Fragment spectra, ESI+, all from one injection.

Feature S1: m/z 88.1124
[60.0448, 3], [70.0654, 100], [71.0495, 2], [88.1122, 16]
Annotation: Ion formula probably C5H14N+. The spectrum may be mixed. Retention time: 211 s. Collision energy 40.

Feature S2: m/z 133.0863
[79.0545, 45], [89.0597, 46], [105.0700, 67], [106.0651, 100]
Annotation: Ion formula C6H13O3+; adduct and structure open. May be an in-source fragment. Retention time: 211 s. Collision energy 40.

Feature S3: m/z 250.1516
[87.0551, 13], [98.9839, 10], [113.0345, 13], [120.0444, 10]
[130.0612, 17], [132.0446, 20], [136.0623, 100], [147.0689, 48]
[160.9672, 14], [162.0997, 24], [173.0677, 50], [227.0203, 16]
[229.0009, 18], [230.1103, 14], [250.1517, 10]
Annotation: By mass alone: 113.0345 C4H5N2O2+, 87.0551 C3H7N2O+. Retention time: 212 s. Collision energy 40.

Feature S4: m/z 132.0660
[70.0652, 42] (C4H8N+ (loss of CH2O3)), [86.0604, 45] (C4H8NO+ (loss of CH2O2)), [88.0761, 100] (C4H10NO+ (loss of CO2))
Annotation: C5H10NO3+; most likely C5H9NO3 as [M+H]+. No structure assigned. The spectrum may be mixed. Retention time: 212 s. Collision energy 40.

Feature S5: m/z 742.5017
[115.9912, 17], [159.0770, 56] (C6H11N2O3+), [184.0734, 15] (C9H12O4+•), [271.9335, 15]
[288.0789, 14] (C19H12O3+•), [307.1296, 22] (C15H19N2O5+), [473.1931, 100] (C24H29N2O8+), [529.2558, 18] (C28H37N2O8+)
[573.1985, 15], [585.7110, 17], [615.0577, 14], [742.5052, 54] (C42H68N3O8+ (precursor))
Annotation: Ion formula probably C42H68N3O8+. Retention time: 212 s. Collision energy 40.

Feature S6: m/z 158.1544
[57.0702, 8] (C4H9+), [58.0655, 14] (C3H8N+), [70.0653, 5] (C4H8N+ (loss of C5H12O)), [72.0810, 12] (C4H10N+ (loss of C5H10O))
[75.9357, 12], [93.9461, 4], [95.0855, 5] (C7H11+ (loss of C2H9NO)), [98.0602, 10]
[98.0966, 5] (C6H12N+ (loss of C3H8O)), [102.0916, 21] (C5H12NO+ (loss of C4H8)), [112.0761, 11], [113.1073, 3]
[114.0916, 19] (C6H12NO+ (loss of C3H8)), [114.1109, 6], [116.9620, 15], [134.9731, 9]
[140.0710, 8], [158.1543, 100] (C9H20NO+ (precursor))
Annotation: C9H20NO+; most likely C9H19NO as [M+H]+. No structure assigned. The spectrum may be mixed. Retention time: 213 s. Collision energy 40.

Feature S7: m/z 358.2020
[57.0701, 56] (C4H9+), [70.0653, 55] (C4H8N+), [73.0470, 44], [88.0759, 95] (C4H10NO+)
[91.0545, 100] (C7H7+), [102.0915, 34] (C5H12NO+), [103.0766, 30] (C5H11O2+), [106.0866, 69] (C4H12NO2+)
[117.9607, 30], [149.0232, 66] (C8H5O3+), [313.1757, 83], [340.3576, 60]
Annotation: Ion formula probably C21H28NO4+. Retention time: 213 s. Collision energy 40.
Chance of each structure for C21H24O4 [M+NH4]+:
Bisphenol A diglycidyl ether, CC(C)(c1ccc(OCC2CO2)cc1)c1ccc(OCC2CO2)cc1 0.23
not listed 0.77

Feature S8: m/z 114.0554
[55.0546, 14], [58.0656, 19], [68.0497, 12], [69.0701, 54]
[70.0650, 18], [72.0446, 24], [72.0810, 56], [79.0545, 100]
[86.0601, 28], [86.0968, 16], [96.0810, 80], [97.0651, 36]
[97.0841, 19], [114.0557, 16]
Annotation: C5H8NO2+; most likely C5H7NO2 as [M+H]+. No structure assigned. The spectrum may be mixed. Retention time: 213 s. Collision energy 40.

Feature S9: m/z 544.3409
[60.0812, 9] (C3H10N+), [71.0731, 4], [86.0967, 39] (C5H12N+), [98.9843, 2]
[104.1073, 72] (C5H14NO+), [125.0002, 24] (C2H6O4P+), [184.0739, 100] (C5H15NO4P+), [526.3294, 6] (C28H49NO6P+ (loss of H2O))
[544.3409, 38] (C28H51NO7P+ (precursor))
Annotation: A weak lead: LPC 20:4, C28H50NO7P, [M+H]+. Retention time: 214 s. Collision energy 40.

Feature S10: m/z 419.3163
[57.0702, 23] (C4H9+), [68.0653, 7], [68.0877, 7], [71.0858, 77] (C5H11+)
[85.1014, 38] (C6H13+), [149.0237, 100] (C8H5O3+), [157.0057, 8], [304.2086, 8]
Annotation: C26H43O4+; most likely C26H42O4 as [M+H]+. No structure assigned. Retention time: 214 s. Collision energy 40.
Chance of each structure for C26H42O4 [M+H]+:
Diisononyl phthalate, CC(C)CCCCCCOC(=O)c1ccccc1C(=O)OCCCCCCC(C)C 0.30
Bis(3,5,5-trimethylhexyl) phthalate, CC(CCOC(=O)c1ccccc1C(=O)OCCC(C)CC(C)(C)C)CC(C)(C)C 0.05
bis(2,4-dimethylheptyl) benzene-1,2-dicarboxylate, CCCC(C)CC(C)COC(=O)c1ccccc1C(=O)OCC(C)CC(C)CCC 0.03
not listed 0.62

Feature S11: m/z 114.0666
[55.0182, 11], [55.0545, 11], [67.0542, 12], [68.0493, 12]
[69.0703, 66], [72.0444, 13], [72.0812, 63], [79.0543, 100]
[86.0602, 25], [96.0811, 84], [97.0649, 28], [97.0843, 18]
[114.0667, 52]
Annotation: Ion formula C4H8N3O+; adduct and structure open. The spectrum may be mixed. Retention time: 214 s. Collision energy 40.

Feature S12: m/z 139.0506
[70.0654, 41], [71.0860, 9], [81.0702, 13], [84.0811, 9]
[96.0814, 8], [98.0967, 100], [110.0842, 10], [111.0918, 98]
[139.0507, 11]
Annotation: Ion formula probably C6H7N2O2+. The call may need more than this one scan. The spectrum may be mixed. Retention time: 214 s. Collision energy 40.

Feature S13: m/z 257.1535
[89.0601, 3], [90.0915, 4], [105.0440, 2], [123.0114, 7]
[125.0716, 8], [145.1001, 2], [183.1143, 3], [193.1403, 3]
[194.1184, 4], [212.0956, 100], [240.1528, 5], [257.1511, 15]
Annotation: Neutral losses: C2H7N to 212.0956. Retention time: 214 s. Collision energy 40.

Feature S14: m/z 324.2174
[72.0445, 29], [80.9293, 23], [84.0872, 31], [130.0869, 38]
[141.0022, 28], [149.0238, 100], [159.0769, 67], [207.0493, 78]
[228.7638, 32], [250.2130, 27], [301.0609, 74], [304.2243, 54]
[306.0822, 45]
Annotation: Ion formula probably C18H30NO4+. Much of the strong signal is not assigned to this ion. Retention time: 215 s. Collision energy 40.

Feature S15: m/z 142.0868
[68.0497, 31] (C4H6N+ (loss of C3H6O2)), [96.0811, 62] (C6H10N+ (loss of CH2O2)), [99.9480, 10], [113.0911, 15]
[142.0866, 100] (C7H12NO2+ (precursor))
Annotation: C7H12NO2+; most likely C7H11NO2 as [M+H]+. No structure assigned. Retention time: 215 s. Collision energy 40.

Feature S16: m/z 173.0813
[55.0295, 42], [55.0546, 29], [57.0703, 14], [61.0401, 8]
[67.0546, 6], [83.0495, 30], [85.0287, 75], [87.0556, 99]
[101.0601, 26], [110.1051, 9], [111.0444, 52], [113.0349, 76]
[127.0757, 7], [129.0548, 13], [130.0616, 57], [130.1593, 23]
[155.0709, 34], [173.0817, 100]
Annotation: Ion formula C8H13O4+; adduct and structure open. May be an in-source fragment. The spectrum may be mixed. Retention time: 216 s. Collision energy 40.

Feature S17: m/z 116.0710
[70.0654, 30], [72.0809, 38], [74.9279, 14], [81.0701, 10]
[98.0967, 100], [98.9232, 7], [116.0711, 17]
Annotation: C5H10NO2+; most likely C5H9NO2 as [M+H]+. No structure assigned. The spectrum may be mixed. Retention time: 217 s. Collision energy 40.

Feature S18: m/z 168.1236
[89.0600, 100] (C4H9O2+ (loss of C2H9NO2)), [98.0602, 6], [103.9714, 3], [107.0697, 4]
[111.0535, 8], [122.0603, 5], [123.0111, 6], [123.0554, 3]
[126.0221, 9], [133.0862, 9] (C6H13O3+ (loss of H2O + NH3)), [150.0556, 11], [151.0969, 49] (C6H15O4+ (loss of NH3))
Annotation: Tentatively Triethylene glycol, OCCOCCOCCO or a related isomer (C6H14O4, [M+NH4]+). Class: Organooxygen compounds. Retention time: 217 s. Collision energy 40.
Chance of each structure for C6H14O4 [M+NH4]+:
Triethylene glycol, OCCOCCOCCO 0.49
not listed 0.51

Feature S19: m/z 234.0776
[55.0547, 3] (C4H7+), [83.0492, 3] (C5H7O+), [85.0287, 17] (C4H5O2+), [86.0317, 8]
[87.0328, 10], [89.0601, 2], [99.0808, 2], [101.0599, 4] (C5H9O2+)
[111.0443, 15] (C6H7O2+), [112.0735, 14] (C4H11NNaO+), [131.0686, 3], [144.9934, 75] (C3H6NaO3S+ (loss of C4H11NO))
[155.0708, 18], [173.0812, 16], [175.0860, 3], [199.0965, 2]
[217.1075, 46], [234.0776, 100] (C7H17NNaO4S+ (precursor))
Annotation: [M+Na]+ of C7H17NO4S; best candidate, uncertain: C[N+](C)(CCO)CCCS(=O)(=O)[O-]. The spectrum may be mixed. Retention time: 217 s. Collision energy 40.
Chance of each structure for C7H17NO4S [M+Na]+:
C[N+](C)(CCO)CCCS(=O)(=O)[O-] 0.53
not listed 0.47

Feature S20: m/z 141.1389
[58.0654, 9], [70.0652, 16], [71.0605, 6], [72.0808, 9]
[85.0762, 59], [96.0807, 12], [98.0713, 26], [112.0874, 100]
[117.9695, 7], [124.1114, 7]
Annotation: C8H17N2+; most likely C8H16N2 as [M+H]+. No structure assigned. The spectrum may be mixed. Retention time: 217 s. Collision energy 40.

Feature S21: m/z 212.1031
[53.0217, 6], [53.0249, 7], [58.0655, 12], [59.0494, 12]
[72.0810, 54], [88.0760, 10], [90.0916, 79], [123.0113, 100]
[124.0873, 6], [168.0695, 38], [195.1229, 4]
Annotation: By mass alone: 124.0873 C6H10N3+, 90.0916 C4H12NO+, 88.0760 C4H10NO+, 72.0810 C4H10N+, 59.0494 C3H7O+, 58.0655 C3H8N+. The spectrum may be mixed. Retention time: 217 s. Collision energy 40.

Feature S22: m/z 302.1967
[58.0654, 14] (C3H8N+), [81.0701, 28] (C6H9+), [84.0809, 9] (C5H10N+), [85.0287, 8] (C4H5O2+)
[86.0603, 7] (C4H8NO+), [99.0807, 13] (C6H11O+), [102.0917, 59] (C5H12NO+), [123.1171, 22] (C9H15+)
[128.1071, 4] (C7H14NO+), [141.8213, 4], [145.0493, 11] (C6H9O4+), [169.1607, 4]
[182.1357, 4], [189.0868, 12], [202.1078, 11] (C9H16NO4+), [237.8323, 4]
[302.1975, 100] (C15H28NO5+ (precursor))
Annotation: Ion formula probably C15H28NO5+. Retention time: 217 s. Collision energy 40.
Chance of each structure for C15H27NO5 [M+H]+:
CC1(C)CC(OC(=O)CCC(=O)O)CC(C)(C)N1CCO 0.13
CC1(C)CC(O)CC(C)(C)N1CCOC(=O)CCC(=O)O 0.08
CC(O)N1C(C)(C)CC(OC(=O)CCC(=O)O)CC1(C)C 0.05
CCON1C(C)(C)CC(OC(=O)CCC(=O)O)CC1(C)C 0.05
not listed 0.69

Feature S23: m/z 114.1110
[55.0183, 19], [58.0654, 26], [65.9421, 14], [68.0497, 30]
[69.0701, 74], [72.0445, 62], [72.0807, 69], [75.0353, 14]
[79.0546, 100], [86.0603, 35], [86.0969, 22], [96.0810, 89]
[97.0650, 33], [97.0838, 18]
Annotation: C6H13N2+; most likely C6H12N2 as [M+H]+. No structure assigned. The selected precursor is its M+1 isotope peak. The spectrum may be mixed. Retention time: 217 s. Collision energy 40.

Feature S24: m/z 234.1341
[55.0547, 3], [71.0493, 3], [83.0492, 6] (C5H7O+), [85.0287, 33] (C4H5O2+)
[86.0321, 18], [87.0327, 15], [89.0596, 4] (C4H9O2+), [101.0599, 5] (C5H9O2+)
[111.0445, 21] (C6H7O2+), [112.0736, 23], [127.0753, 3], [129.0544, 3]
[131.0693, 3], [144.9933, 100], [155.0707, 21] (C8H11O3+ (loss of C2H9NO2)), [173.0813, 28] (C8H13O4+ (loss of C2H7NO))
[175.0862, 4], [217.1076, 68] (C10H17O5+ (loss of NH3))
Annotation: Ion formula C10H20NO5+; adduct and structure open. The spectrum may be mixed. Retention time: 218 s. Collision energy 40.

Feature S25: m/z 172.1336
[55.0548, 10] (C4H7+), [57.0703, 13] (C4H9+), [58.0655, 39] (C3H8N+), [59.0688, 18]
[67.0545, 64] (C5H7+), [69.0702, 12] (C5H9+), [81.0701, 13] (C6H9+ (loss of C3H9NO2)), [83.0859, 9] (C6H11+ (loss of C3H7NO2))
[85.0287, 11] (C4H5O2+ (loss of C5H13N)), [87.0556, 9], [95.0859, 10] (C7H11+ (loss of C2H7NO2)), [109.1016, 100] (C8H13+ (loss of CH5NO2))
[126.0754, 22], [126.0920, 26] (C7H12NO+ (loss of C2H6O)), [126.1114, 58], [154.0870, 12]
[155.1067, 23] (C9H15O2+ (loss of NH3)), [155.1267, 17]
Annotation: Ion formula C9H18NO2+; adduct and structure open. This scan alone may not settle the call. The spectrum may be mixed. Retention time: 218 s. Collision energy 40.

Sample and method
Acquired on: Thermo Q Exactive HF-X Orbitrap
This injection: method: positive ion data-dependent MS/MS; run type: pooled QC; chromatography: HILIC; SeQuant ZIC- pHILIC (150 x 2.1mm,5um); material: Blood (serum)
Project: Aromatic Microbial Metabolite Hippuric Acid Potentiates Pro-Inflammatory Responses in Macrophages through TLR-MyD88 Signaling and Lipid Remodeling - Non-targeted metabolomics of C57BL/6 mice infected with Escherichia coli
